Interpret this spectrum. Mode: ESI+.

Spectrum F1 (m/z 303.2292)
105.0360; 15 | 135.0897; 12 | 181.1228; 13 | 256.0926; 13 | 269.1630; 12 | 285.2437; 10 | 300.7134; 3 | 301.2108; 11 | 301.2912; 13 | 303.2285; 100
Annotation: Ion formula probably C18H32NaO2+. This ion alone may not settle the call. Retention time: 7.5 min.

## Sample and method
Organism or sample type: Homo sapiens
Instrument: maXis
Study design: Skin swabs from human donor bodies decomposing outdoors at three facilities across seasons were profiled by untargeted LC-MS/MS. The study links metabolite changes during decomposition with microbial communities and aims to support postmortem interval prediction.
Extract: 80% methanol
Treatment: decomposition of donor body outdoors
Method: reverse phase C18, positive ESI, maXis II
Material: skin swab
Clinical group: deceased
Study: Postmortem interval prediction using metabolomics - Skin samples during decomposition
